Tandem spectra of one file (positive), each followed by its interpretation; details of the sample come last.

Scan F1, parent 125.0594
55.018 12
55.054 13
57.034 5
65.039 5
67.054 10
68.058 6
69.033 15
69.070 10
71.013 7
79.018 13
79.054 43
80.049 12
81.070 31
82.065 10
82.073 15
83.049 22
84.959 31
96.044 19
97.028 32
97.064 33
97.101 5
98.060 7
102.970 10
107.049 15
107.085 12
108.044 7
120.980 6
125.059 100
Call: Likely formula C7H8O2 ([M+H]+, ion C7H9O2+). Estimated probability 0.75. tR 2.9 min.
Peak formulas, by exact mass: m/z 125.059 precursor; m/z 107.049 C7H7O+ (loss of H2O); m/z 97.064 C6H9O+ (loss of CO); m/z 97.028 C5H5O2+ (loss of C2H4); m/z 83.049 C5H7O+ (loss of C2H2O); m/z 81.070 C6H9+ (loss of CO2); m/z 79.054 C6H7+ (loss of CH2O2); m/z 79.018 C5H3O+ (loss of C2H6O); m/z 71.013 C3H3O2+ (loss of C4H6); m/z 69.070 C5H9+ (loss of C2O2); m/z 69.033 C4H5O+ (loss of C3H4O); m/z 67.054 C5H7+ (loss of C2H2O2); m/z 65.039 C5H5+ (loss of C2H4O2); m/z 57.034 C3H5O+ (loss of C4H4O); m/z 55.054 C4H7+ (loss of C3H2O2); m/z 55.018 C3H3O+ (loss of C4H6O)

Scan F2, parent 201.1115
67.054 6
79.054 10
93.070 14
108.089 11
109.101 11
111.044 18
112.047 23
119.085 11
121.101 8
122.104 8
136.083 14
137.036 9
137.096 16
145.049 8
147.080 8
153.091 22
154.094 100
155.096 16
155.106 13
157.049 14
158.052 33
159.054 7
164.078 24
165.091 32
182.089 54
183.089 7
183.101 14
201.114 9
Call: Ion formula C10H17O4+; adduct and structure open. This scan alone may not settle the call. Some main peaks are unassigned, so the spectrum may be mixed. tR 3.0 min.

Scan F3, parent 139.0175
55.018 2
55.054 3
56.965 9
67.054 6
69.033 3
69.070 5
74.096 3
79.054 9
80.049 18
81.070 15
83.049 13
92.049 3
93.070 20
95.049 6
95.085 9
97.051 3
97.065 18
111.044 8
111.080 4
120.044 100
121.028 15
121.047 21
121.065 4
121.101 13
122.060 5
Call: No annotation. tR 3.1 min.

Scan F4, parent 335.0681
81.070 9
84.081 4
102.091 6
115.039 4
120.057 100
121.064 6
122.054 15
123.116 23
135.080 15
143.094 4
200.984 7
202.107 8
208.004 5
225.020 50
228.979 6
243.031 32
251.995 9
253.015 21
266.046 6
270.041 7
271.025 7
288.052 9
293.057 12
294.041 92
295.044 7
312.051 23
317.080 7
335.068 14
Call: Mass differences fit C2H2O to 293.057. Fragments with one fitting formula: 135.080 C9H11O+, 123.116 C9H15+, 102.091 C5H12NO+, 81.070 C6H9+. tR 3.1 min.

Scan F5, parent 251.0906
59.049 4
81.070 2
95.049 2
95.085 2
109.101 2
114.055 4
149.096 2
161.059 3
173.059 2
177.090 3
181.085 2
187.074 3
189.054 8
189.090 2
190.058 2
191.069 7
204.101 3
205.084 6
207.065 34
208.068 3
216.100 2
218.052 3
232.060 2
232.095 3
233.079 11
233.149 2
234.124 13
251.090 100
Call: Ion formula C13H15O5+; adduct and structure open. This scan alone may not settle the call. Estimated probability 0.97. tR 3.1 min.
Peak formulas, by exact mass: m/z 251.090 precursor; m/z 207.065 C11H11O4+ (loss of C2H4O); m/z 191.069 C11H11O3+ (loss of C2H4O2); m/z 189.090 C12H13O2+ (loss of CH2O3); m/z 189.054 C11H9O3+ (loss of C2H6O2); m/z 187.074 C12H11O2+ (loss of CH2O2 + H2O); m/z 181.085 C10H13O3+ (loss of C3H2O2); m/z 177.090 C11H13O2+ (loss of C2H2O3); m/z 173.059 C11H9O2+ (loss of C2H6O3); m/z 161.059 C10H9O2+ (loss of C3H6O3); m/z 149.096 C10H13O+; m/z 95.085 C7H11+; m/z 95.049 C6H7O+; m/z 81.070 C6H9+; m/z 59.049 C3H7O+

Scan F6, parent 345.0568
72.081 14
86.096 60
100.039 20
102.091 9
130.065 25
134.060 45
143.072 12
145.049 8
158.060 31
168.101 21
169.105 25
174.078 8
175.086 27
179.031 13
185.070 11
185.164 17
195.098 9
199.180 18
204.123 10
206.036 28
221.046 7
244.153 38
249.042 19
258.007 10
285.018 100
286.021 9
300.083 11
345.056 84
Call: Fragments with one fitting formula: 145.049 C6H9O4+, 130.065 C9H8N+, 102.091 C5H12NO+, 100.039 C4H6NO2+, 86.096 C5H12N+, 72.081 C4H10N+. tR 3.1 min.

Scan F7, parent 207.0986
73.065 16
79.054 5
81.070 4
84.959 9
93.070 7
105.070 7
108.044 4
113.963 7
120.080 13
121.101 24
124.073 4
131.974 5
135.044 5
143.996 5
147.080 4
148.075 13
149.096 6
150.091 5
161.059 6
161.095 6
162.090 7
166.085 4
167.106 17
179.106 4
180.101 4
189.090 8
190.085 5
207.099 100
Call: Fragments with one fitting formula: 150.091 C9H12NO+, 93.070 C7H9+, 81.070 C6H9+, 79.054 C6H7+, 73.065 C4H9O+. tR 3.1 min.

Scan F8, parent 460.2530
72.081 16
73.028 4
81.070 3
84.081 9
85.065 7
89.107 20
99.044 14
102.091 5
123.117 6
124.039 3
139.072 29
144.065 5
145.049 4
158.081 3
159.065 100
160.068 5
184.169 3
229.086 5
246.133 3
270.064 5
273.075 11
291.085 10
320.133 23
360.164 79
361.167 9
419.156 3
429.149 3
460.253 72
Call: Likely formula C22H37NO9 ([M+H]+, ion C22H38NO9+). Estimated probability 0.76. tR 3.2 min.
Structure candidates for C22H37NO9 [M+H]+, most likely first: COC(=O)CCC(=O)OCCOC(=O)CCC(=O)OCCN1C(C)(C)CC(O)CC1(C)C (in silico): 18%; something else: 82%
Peak formulas, by exact mass: m/z 460.253 precursor; m/z 360.164 C16H26NO8+; m/z 320.133 C13H22NO8+; m/z 229.086 C14H13O3+; m/z 159.065 C7H11O4+; m/z 145.049 C6H9O4+; m/z 144.065 C6H10NO3+; m/z 123.117 C9H15+; m/z 102.091 C5H12NO+; m/z 99.044 C5H7O2+; m/z 85.065 C5H9O+; m/z 84.081 C5H10N+; m/z 73.028 C3H5O2+; m/z 72.081 C4H10N+

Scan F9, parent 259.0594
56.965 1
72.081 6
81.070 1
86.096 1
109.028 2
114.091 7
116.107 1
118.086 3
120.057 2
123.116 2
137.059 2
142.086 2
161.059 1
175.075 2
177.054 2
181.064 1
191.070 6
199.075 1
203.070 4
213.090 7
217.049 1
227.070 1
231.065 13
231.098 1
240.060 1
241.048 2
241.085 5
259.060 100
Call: Tentative composition C14H11O5+. tR 3.2 min.

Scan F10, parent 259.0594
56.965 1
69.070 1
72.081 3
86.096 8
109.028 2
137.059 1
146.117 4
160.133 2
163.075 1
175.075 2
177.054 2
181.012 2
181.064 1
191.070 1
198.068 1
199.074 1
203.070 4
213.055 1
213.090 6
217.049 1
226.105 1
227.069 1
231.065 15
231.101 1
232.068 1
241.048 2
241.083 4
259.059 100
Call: Mass differences fit H2O to 241.048, CO to 231.065, C6H6 to 181.012. Fragments with one fitting formula: 109.028 C6H5O2+, 72.081 C4H10N+. tR 3.4 min.

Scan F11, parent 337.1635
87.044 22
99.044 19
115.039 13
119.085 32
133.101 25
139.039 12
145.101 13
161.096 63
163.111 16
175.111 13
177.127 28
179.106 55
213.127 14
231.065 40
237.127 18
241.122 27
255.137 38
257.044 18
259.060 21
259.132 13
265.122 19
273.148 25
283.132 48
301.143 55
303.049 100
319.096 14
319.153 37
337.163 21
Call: Likely formula C18H24O6 ([M+H]+, ion C18H25O6+). Estimated probability 0.80. tR 3.6 min.
Peak formulas, by exact mass: m/z 337.163 precursor; m/z 319.153 C18H23O5+ (loss of H2O); m/z 301.143 C18H21O4+ (loss of 2 H2O); m/z 283.132 C18H19O3+ (loss of 3 H2O); m/z 273.148 C17H21O3+ (loss of CH2O2 + H2O); m/z 265.122 C18H17O2+ (loss of H8O4); m/z 259.132 C16H19O3+ (loss of C2H6O3); m/z 255.137 C17H19O2+ (loss of CH6O4); m/z 241.122 C16H17O2+ (loss of C2H8O4); m/z 237.127 C17H17O+; m/z 213.127 C15H17O+; m/z 179.106 C11H15O2+; m/z 177.127 C12H17O+; m/z 175.111 C12H15O+; m/z 163.111 C11H15O+; m/z 161.096 C11H13O+; m/z 145.101 C11H13+; m/z 139.039 C7H7O3+; m/z 133.101 C10H13+; m/z 119.085 C9H11+; m/z 115.039 C5H7O3+; m/z 99.044 C5H7O2+; m/z 87.044 C4H7O2+

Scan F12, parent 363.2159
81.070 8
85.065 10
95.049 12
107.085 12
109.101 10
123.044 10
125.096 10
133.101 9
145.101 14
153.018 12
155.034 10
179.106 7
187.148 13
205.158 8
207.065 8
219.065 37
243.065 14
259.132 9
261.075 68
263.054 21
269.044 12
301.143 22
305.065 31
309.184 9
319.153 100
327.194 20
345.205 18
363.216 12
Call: Likely formula C21H30O5 ([M+H]+, ion C21H31O5+). Estimated probability 0.81. tR 3.6 min.
Peak formulas, by exact mass: m/z 363.216 precursor; m/z 345.205 C21H29O4+ (loss of H2O); m/z 327.194 C21H27O3+ (loss of 2 H2O); m/z 319.153 C18H23O5+ (loss of C3H8); m/z 309.184 C21H25O2+ (loss of 3 H2O); m/z 301.143 C18H21O4+ (loss of C3H10O); m/z 259.132 C16H19O3+; m/z 219.065 C12H11O4+; m/z 207.065 C11H11O4+; m/z 205.158 C14H21O+; m/z 187.148 C14H19+; m/z 179.106 C11H15O2+; m/z 155.034 C7H7O4+; m/z 153.018 C7H5O4+; m/z 145.101 C11H13+; m/z 133.101 C10H13+; m/z 125.096 C8H13O+; m/z 123.044 C7H7O2+; m/z 109.101 C8H13+; m/z 107.085 C8H11+; m/z 95.049 C6H7O+; m/z 85.065 C5H9O+; m/z 81.070 C6H9+

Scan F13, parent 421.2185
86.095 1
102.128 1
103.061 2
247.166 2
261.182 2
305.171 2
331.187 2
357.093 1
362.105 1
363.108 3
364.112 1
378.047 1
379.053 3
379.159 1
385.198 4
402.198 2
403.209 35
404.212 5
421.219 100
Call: Likely formula C21H34O7 ([M+Na]+, ion C21H34NaO7+). This scan alone may not settle the call. Estimated probability 0.91. tR 3.7 min.
Peak formulas, by exact mass: m/z 421.219 precursor; m/z 403.209 C21H32NaO6+ (loss of H2O); m/z 331.187 C18H28NaO4+ (loss of C3H6O3); m/z 305.171 C16H26NaO4+; m/z 261.182 C15H26NaO2+; m/z 247.166 C14H24NaO2+

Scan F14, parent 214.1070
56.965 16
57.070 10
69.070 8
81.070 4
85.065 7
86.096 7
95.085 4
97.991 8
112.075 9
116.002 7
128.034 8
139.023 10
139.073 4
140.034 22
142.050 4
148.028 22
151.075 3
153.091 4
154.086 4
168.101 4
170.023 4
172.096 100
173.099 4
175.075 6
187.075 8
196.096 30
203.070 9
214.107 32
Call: Likely formula C10H15NO4 ([M+H]+, ion C10H16NO4+). Estimated probability 0.90. tR 3.7 min.
Peak formulas, by exact mass: m/z 214.107 precursor; m/z 196.096 C10H14NO3+ (loss of H2O); m/z 172.096 C8H14NO3+ (loss of C2H2O); m/z 154.086 C8H12NO2+ (loss of C2H4O2); m/z 140.034 C6H6NO3+ (loss of C4H10O); m/z 128.034 C5H6NO3+ (loss of C5H10O); m/z 112.075 C6H10NO+; m/z 95.085 C7H11+; m/z 86.096 C5H12N+; m/z 85.065 C5H9O+; m/z 81.070 C6H9+; m/z 69.070 C5H9+; m/z 57.070 C4H9+

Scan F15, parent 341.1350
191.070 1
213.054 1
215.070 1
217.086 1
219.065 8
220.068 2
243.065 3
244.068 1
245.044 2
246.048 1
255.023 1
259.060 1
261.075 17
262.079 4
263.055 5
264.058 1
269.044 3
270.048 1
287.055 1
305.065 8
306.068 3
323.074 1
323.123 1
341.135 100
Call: Tentative composition C18H22NaO5+. This scan alone may not settle the call. Estimated probability 0.70. tR 3.7 min.
Peak formulas, by exact mass: m/z 341.135 precursor; m/z 261.075 C14H13O5+ (loss of C4H9Na); m/z 243.065 C14H11O4+ (loss of C4H11NaO); m/z 219.065 C12H11O4+; m/z 217.086 C13H13O3+; m/z 213.054 C13H9O3+; m/z 191.070 C11H11O3+

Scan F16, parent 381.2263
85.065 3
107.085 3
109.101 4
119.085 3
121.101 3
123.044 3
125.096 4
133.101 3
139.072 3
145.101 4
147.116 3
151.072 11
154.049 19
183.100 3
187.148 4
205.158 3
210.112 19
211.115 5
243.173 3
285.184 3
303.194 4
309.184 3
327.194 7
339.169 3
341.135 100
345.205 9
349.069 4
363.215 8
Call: Likely formula C21H32O6 ([M+H]+, ion C21H33O6+). Some main peaks are unassigned, so the spectrum may be mixed. tR 3.7 min.

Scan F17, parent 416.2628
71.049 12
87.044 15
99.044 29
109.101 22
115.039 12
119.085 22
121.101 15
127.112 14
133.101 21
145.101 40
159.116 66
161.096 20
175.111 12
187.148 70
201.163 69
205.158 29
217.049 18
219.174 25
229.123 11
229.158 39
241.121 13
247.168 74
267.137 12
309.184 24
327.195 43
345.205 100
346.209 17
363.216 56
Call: Likely formula C21H34O7 ([M+NH4]+, ion C21H38NO7+). Estimated probability 0.90. tR 3.7 min.
Peak formulas, by exact mass: m/z 363.216 C21H31O5+ (loss of 2 H2O + NH3); m/z 345.205 C21H29O4+ (loss of H9NO3); m/z 327.195 C21H27O3+ (loss of H11NO4); m/z 219.174 C15H23O+; m/z 217.049 C12H9O4+; m/z 205.158 C14H21O+; m/z 201.163 C15H21+; m/z 187.148 C14H19+; m/z 175.111 C12H15O+; m/z 161.096 C11H13O+; m/z 159.116 C12H15+; m/z 145.101 C11H13+; m/z 133.101 C10H13+; m/z 127.112 C8H15O+; m/z 119.085 C9H11+; m/z 115.039 C5H7O3+; m/z 109.101 C8H13+; m/z 99.044 C5H7O2+; m/z 87.044 C4H7O2+; m/z 71.049 C4H7O+

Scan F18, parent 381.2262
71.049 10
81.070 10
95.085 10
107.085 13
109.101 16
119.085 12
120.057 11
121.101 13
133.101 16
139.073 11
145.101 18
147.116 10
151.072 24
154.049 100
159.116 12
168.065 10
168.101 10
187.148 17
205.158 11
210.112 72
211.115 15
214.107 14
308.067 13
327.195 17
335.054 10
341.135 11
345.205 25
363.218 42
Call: Likely formula C21H32O6 ([M+H]+, ion C21H33O6+). tR 3.9 min.

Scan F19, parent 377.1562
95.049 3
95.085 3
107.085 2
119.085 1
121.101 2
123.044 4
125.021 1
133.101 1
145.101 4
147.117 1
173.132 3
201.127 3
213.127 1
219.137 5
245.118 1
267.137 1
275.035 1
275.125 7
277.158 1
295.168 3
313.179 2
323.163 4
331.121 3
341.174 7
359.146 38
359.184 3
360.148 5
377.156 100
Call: Likely formula C18H26O7 ([M+Na]+, ion C18H26NaO7+). This scan alone may not settle the call. Estimated probability 0.90. tR 3.9 min.
Peak formulas, by exact mass: m/z 377.156 precursor; m/z 359.146 C18H24NaO6+ (loss of H2O); m/z 275.125 C14H20NaO4+; m/z 219.137 C14H19O2+; m/z 201.127 C14H17O+; m/z 173.132 C13H17+; m/z 145.101 C11H13+; m/z 123.044 C7H7O2+; m/z 107.085 C8H11+; m/z 95.085 C7H11+; m/z 95.049 C6H7O+

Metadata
Source: Alternaria
MS platform: Q Exactive
Method: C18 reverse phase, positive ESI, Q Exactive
Material: fungal culture extract
Time: 3 weeks
Extract: ethyl acetate
Dataset: Chemical and Genetic Fungal Diversity
Keywords: LCMS, ALTERNARIA
